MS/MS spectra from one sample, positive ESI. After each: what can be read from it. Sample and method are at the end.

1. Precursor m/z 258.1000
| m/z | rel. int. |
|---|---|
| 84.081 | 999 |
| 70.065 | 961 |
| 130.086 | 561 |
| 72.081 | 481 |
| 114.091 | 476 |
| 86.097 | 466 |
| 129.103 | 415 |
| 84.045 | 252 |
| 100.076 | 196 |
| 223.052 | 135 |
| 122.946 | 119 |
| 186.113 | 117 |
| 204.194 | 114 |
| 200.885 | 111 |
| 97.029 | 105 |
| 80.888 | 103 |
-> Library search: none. Tentative formulas, best first: C8H20NO6S+ (score 0.41, explains 73%); C11H17ClN3O2+ (score 0.35, explains 77%); C10H17N3O3P+ (score 0.14, explains 81%). Fragments with one fitting formula: 130.086 C6H12NO2+, 129.103 C6H13N2O+, 114.091 C6H12NO+, 100.076 C5H10NO+, 97.029 C5H5O2+, 86.097 C5H12N+, 84.081 C5H10N+, 84.045 C4H6NO+, 72.081 C4H10N+, 70.065 C4H8N+. Commonly read as 86.097 (leucine or isoleucine immonium), 84.081 (lysine or pipecolate immonium), 84.045 (glutamate or glutamine fragment), though other structures fit. Eluted at 28 s.

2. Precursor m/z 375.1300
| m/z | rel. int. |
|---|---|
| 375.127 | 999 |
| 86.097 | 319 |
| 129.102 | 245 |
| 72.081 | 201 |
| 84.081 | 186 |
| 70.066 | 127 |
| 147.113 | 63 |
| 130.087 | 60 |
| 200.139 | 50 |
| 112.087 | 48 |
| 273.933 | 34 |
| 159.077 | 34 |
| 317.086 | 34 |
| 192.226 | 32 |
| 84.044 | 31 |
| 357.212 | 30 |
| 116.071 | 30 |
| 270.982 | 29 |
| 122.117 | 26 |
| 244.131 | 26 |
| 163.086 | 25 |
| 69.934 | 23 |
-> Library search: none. Tentative formulas, best first: C17H19N4O6+ (score 0.41, explains 79%). Fragments with one fitting formula: 159.077 C6H11N2O3+, 147.113 C6H15N2O2+, 130.087 C6H12NO2+, 129.102 C6H13N2O+, 116.071 C5H10NO2+, 112.087 C5H10N3+, 86.097 C5H12N+, 84.081 C5H10N+, 84.044 C4H6NO+, 72.081 C4H10N+, 70.066 C4H8N+. Commonly read as 86.097 (leucine or isoleucine immonium), 84.081 (lysine or pipecolate immonium), 70.066 (proline immonium), though other structures fit. Eluted at 29 s.

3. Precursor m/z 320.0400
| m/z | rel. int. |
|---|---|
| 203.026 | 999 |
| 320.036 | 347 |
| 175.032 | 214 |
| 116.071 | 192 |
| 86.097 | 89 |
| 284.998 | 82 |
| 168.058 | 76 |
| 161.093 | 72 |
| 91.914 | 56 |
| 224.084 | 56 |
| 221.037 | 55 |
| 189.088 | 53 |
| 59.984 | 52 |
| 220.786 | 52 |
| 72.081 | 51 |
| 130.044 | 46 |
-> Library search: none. Formula: undetermined. Fragments with one fitting formula: 116.071 C5H10NO2+, 86.097 C5H12N+, 72.081 C4H10N+. Eluted at 46 s.

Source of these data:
Source: Rattus norvegicus
Acquired on: Q Exactive
Preparation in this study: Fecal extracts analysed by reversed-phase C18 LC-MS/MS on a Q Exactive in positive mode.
Setting: normal light-dark cycle
Treatment: prebiotic diet
Material: feces
Project: ONR Primary - Rat - fecal
